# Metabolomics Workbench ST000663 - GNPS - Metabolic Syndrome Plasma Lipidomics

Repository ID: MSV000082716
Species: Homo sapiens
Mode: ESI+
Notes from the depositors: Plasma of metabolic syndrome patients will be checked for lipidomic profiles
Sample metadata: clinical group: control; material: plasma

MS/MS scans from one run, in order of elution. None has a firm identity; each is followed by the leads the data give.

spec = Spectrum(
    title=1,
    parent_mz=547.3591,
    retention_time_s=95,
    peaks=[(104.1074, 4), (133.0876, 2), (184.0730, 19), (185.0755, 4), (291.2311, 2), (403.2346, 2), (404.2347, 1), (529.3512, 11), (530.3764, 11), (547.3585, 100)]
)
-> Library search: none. Formula: undetermined. Precursor loses H2O to 529.3512. Small ions: 104.1074 C5H14NO+.

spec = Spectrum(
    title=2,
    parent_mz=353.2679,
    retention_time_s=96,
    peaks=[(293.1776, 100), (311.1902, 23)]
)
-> Best ion formula, uncertain: C21H37O4+. This ion alone may not settle the call. Some main peaks are unassigned, so the spectrum may be mixed.

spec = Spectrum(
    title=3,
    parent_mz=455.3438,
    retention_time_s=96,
    peaks=[(59.0638, 30), (86.1043, 2), (102.1226, 2), (129.0969, 7), (283.2763, 7, "C17H35N2O+"), (314.2812, 61), (437.2845, 17), (455.3455, 100, "C25H47N2O5+ (precursor)")]
)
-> Best ion formula, uncertain: C25H47N2O5+. This ion alone may not settle the call.

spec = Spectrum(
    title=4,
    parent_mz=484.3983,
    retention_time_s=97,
    peaks=[(88.1131, 77, "C5H14N+"), (169.1239, 12), (245.2216, 8), (403.3605, 37, "C27H47O2+ (CH7NO3 lost)"), (431.3414, 17), (449.3546, 15), (467.2502, 6), (467.3707, 12, "C28H51O5+ (NH3 lost)"), (467.3852, 6), (484.4026, 100, "C28H54NO5+ (precursor)")]
)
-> Best ion formula, uncertain: C28H54NO5+. A better scan would help confirm this.

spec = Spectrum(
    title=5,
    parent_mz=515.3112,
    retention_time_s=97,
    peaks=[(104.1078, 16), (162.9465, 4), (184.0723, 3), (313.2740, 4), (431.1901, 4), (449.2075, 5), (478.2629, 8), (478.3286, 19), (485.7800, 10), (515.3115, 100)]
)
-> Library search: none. Formula: undetermined. Small ions: 104.1078 C5H14NO+.

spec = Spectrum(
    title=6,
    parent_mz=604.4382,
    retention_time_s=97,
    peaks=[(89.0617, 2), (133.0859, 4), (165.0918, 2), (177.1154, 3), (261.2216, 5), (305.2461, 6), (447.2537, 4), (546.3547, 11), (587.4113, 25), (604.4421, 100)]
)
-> The ion is C32H62NO9+. A better scan would help confirm this.

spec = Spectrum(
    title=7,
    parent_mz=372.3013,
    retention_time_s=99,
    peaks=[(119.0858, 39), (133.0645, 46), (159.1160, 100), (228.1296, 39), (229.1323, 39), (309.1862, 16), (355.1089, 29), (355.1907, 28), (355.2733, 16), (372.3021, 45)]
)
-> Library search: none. Tentative formulas, best first: C23H38N3O+ (score 0.55, explains 48%). The first would be C23H37N3O as [M+H]+. If C23H38N3O+: fragment formulas: 355.2733 C23H35N2O+, 229.1323 C14H17N2O+, 159.1160 C12H15+, 133.0645 C9H9O+, 119.0858 C9H11+.

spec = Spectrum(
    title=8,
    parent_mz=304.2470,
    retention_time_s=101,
    peaks=[(55.0572, 5), (69.0720, 47), (71.0507, 3), (111.1176, 100, "C8H15+"), (199.1693, 92, "C12H23O2+"), (287.2213, 31, "C16H31O4+ (NH3 lost)"), (304.2480, 16, "C16H34NO4+ (precursor)")]
)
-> [M+NH4]+ of C16H30O4, probably 2,2,4-Trimethyl-1,3-pentadienol diisobutyrate, CC(C)C(=O)OCC(C)(C)C(OC(=O)C(C)C)C(C)C. Likely class: Carboxylic acids and derivatives.
Candidates for C16H30O4 [M+NH4]+, with the chance of each: 2,2,4-Trimethyl-1,3-pentadienol diisobutyrate, CC(C)C(=O)OCC(C)(C)C(OC(=O)C(C)C)C(C)C: 0.89; not listed: 0.11

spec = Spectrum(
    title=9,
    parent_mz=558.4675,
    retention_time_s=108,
    peaks=[(189.1643, 21, "C14H21+"), (207.1748, 22, "C14H23O+"), (245.2259, 17, "C18H29+"), (263.2383, 21, "C18H31O+"), (281.2479, 100, "C18H33O2+"), (299.2589, 60, "C18H35O3+"), (317.2690, 66, "C18H37O4+"), (523.4346, 26, "C32H59O5+ (H2O + NH3 lost)"), (541.4422, 35), (558.4683, 32, "C32H64NO6+ (precursor)")]
)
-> Best ion formula, uncertain: C32H64NO6+.

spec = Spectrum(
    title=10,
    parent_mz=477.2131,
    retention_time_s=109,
    peaks=[(117.0102, 7), (147.0222, 5), (165.0318, 16, "C5H10O4P+"), (183.0416, 27), (215.0802, 2), (229.0028, 68, "C5H11O6P2+"), (379.1054, 14, "C15H25O7P2+ (C7H14 lost)"), (417.1579, 8, "C19H31O6P2+ (C3H8O lost)"), (435.1690, 100, "C19H33O7P2+ (C3H6 lost)"), (477.2194, 49, "C22H39O7P2+ (precursor)")]
)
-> Best ion formula, uncertain: C22H39O7P2+.

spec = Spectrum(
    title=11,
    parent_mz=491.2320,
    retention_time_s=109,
    peaks=[(117.0119, 5), (147.0205, 5, "C5H8O3P+"), (165.0310, 9, "C5H10O4P+"), (183.0411, 21), (229.0029, 43, "C5H11O6P2+"), (379.1095, 14, "C15H25O7P2+"), (435.1697, 100, "C19H33O7P2+ (C4H8 lost)"), (491.2356, 14, "C23H41O7P2+ (precursor)")]
)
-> Best ion formula, uncertain: C23H41O7P2+. Likely class: Benzene and substituted derivatives.

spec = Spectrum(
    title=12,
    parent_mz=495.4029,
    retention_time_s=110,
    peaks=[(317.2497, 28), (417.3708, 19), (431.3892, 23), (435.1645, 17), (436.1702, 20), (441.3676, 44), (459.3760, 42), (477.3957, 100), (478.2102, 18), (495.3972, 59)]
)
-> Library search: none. Formula: undetermined. Precursor loses H2O to 477.3957, CH2O2 + H2O to 431.3892.

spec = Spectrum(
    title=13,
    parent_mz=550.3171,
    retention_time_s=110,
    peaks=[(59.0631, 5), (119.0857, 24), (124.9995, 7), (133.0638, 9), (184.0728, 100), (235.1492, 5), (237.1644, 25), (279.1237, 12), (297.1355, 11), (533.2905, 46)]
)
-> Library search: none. Tentative formulas, best first: C24H49NNaO11+ (score 0.22, explains 86%). Small ions: 119.0857 C9H11+.

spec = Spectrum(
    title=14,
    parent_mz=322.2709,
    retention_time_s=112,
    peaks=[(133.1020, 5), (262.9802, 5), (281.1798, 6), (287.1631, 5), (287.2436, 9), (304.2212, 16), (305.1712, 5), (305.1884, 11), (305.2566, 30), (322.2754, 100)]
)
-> Best ion formula, uncertain: C20H36NO2+.

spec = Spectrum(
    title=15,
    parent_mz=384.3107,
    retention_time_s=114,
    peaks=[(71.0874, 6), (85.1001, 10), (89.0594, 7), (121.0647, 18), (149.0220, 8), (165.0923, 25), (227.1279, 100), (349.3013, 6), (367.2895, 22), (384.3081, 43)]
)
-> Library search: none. Tentative formulas, best first: C22H42NO4+ (score 0.42, explains 48%). Small ions: 89.0594 C4H9O2+, 85.1001 C6H13+.

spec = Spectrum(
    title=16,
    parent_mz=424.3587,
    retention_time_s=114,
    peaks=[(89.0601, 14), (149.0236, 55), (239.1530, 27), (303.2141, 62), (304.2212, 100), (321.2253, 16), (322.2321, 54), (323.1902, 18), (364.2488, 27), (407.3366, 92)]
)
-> The ion is C22H50NO6+.

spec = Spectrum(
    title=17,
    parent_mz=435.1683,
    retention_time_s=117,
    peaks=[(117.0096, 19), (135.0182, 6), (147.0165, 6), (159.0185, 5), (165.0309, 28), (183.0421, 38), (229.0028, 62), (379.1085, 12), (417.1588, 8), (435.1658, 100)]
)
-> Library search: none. Formula: undetermined. Precursor loses H2O to 417.1588, C4H8 to 379.1085.

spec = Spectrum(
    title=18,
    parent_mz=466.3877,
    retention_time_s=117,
    peaks=[(221.1260, 19), (235.1476, 32, "C18H19+"), (236.1536, 49), (279.2381, 30), (332.1469, 57), (403.3581, 100, "C27H47O2+ (CH5NO2 lost)"), (413.3388, 83, "C28H45O2+ (2 H2O + NH3 lost)"), (431.3503, 68, "C28H47O3+ (H2O + NH3 lost)"), (449.3626, 73, "C28H49O4+ (NH3 lost)"), (466.3847, 28, "C28H52NO4+ (precursor)")]
)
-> Best ion formula, uncertain: C28H52NO4+.
Candidates for C28H48O4 [M+NH4]+, with the chance of each: CC(C)CCCC(C)C1CCC2C(CC(=O)O)C(C3(C)CCC(O)CC3=O)CCC2(C)C1: 0.21; CC=CCC1C(CC)C=CC(CCCCCCCC(=O)O)C1CCCCCCCC(=O)O: 0.03; not listed: 0.76

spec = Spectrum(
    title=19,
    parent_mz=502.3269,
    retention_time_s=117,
    peaks=[(104.1089, 17), (253.1364, 4), (339.2974, 5), (399.2174, 11), (443.2566, 67, "C21H41NaO6P+ (C3H9N lost)"), (443.2868, 9), (459.2441, 12), (461.2347, 7), (485.3486, 8), (502.3273, 100, "C24H50NNaO6P+ (precursor)")]
)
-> A weak lead: LPC O-16:1, C24H50NO6P, [M+Na]+. A better scan would help confirm this.

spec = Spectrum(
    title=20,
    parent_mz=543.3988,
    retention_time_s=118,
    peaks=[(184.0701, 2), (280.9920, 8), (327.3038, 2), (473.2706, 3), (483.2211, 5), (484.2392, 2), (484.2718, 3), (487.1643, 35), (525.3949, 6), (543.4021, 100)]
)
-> Best ion formula, uncertain: C32H56NaO5+. This ion alone may not settle the call.

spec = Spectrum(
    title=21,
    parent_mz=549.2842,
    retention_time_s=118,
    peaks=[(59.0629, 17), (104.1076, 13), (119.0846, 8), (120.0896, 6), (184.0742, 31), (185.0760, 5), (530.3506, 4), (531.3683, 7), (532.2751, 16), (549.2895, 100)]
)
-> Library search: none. Formula: undetermined. Small ions: 104.1076 C5H14NO+.

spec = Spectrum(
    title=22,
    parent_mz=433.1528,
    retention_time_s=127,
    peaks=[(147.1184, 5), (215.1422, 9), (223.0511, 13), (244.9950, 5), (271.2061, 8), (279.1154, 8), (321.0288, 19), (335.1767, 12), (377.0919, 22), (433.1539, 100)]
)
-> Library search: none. Formula: undetermined. Precursor loses C4H8 to 377.0919, H3PO4 to 335.1767.

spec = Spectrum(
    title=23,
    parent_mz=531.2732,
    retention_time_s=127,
    peaks=[(91.0549, 2), (119.0861, 74, "C9H11+"), (133.0650, 13, "C9H9O+"), (235.1472, 3), (243.1025, 2), (263.1286, 5, "C15H19O4+"), (307.1164, 4, "C16H19O6+"), (397.2019, 7, "C24H29O5+"), (411.1802, 7, "C24H27O6+"), (531.2733, 100, "C33H39O6+ (precursor)")]
)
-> Best ion formula, uncertain: C33H39O6+. This ion alone may not settle the call.

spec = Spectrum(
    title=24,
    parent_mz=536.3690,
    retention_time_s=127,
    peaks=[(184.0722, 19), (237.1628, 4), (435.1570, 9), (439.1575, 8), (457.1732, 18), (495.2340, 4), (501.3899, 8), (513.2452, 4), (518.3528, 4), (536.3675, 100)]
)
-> A weak lead: LPC 19:1, C27H54NO7P, [M+H]+.

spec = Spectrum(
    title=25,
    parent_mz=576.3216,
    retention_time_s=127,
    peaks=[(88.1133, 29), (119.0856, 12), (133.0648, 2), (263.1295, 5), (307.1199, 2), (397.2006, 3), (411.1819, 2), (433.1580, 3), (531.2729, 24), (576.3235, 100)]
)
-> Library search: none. Formula: undetermined. Small ions: 119.0856 C9H11+, 88.1133 C5H14N+.

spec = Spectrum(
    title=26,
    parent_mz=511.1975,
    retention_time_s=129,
    peaks=[(104.1085, 2), (184.0730, 6, "C9H12O4+•"), (390.9698, 1), (420.7674, 1), (455.1363, 55, "C19H30NaO7P2+ (C4H8 lost)"), (473.1568, 2), (492.3471, 2), (509.5666, 1), (511.1987, 100, "C23H38NaO7P2+ (precursor)")]
)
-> Likely formula C23H38O7P2 ([M+Na]+, ion C23H38NaO7P2+). This ion alone may not settle the call.

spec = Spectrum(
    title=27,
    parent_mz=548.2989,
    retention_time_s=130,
    peaks=[(119.0862, 65, "C9H11+"), (133.0650, 16, "C9H9O+"), (135.0804, 3), (235.1474, 4, "C18H19+"), (263.1281, 24, "C15H19O4+"), (307.1175, 8, "C16H19O6+"), (397.2013, 21, "C24H29O5+"), (411.1798, 12, "C24H27O6+"), (531.2731, 100, "C33H39O6+ (NH3 lost)"), (548.2995, 19, "C33H42NO6+ (precursor)")]
)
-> Likely formula C33H38O6 ([M+NH4]+, ion C33H42NO6+).

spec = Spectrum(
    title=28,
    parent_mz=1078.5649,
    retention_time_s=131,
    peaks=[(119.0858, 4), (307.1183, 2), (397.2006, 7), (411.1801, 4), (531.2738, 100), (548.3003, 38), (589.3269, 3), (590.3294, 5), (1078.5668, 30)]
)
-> Best ion formula, uncertain: C66H80NO12+. This ion alone may not settle the call. Some main peaks are unassigned, so the spectrum may be mixed.

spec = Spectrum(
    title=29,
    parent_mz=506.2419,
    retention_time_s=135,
    peaks=[(147.0205, 11, "C5H8O3P+"), (175.0153, 2), (241.0613, 3), (321.0292, 41, "C11H15O7P2+"), (335.1777, 2), (377.0916, 100, "C15H23O7P2+"), (433.1535, 51, "C19H31O7P2+ (C4H11N lost)"), (489.2160, 83, "C23H39O7P2+ (NH3 lost)"), (506.2429, 16, "C23H42NO7P2+ (precursor)")]
)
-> Likely formula C23H38O7P2 ([M+NH4]+, ion C23H42NO7P2+).
Candidates for C23H38O7P2 [M+NH4]+, with the chance of each: CC(C)(C)c1cc(C(C)(C)C)c(OP2OCC3(CO2)COP(=O)(O)OC3)c(C(C)(C)C)c1 (in silico): 0.18; not listed: 0.82

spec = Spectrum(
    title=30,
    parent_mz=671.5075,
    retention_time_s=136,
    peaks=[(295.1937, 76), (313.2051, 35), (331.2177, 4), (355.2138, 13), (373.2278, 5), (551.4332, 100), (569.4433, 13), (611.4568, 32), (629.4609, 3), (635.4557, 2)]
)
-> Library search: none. Tentative formulas, best first: C37H72N2O6P+ (score 0.16, explains 85%).
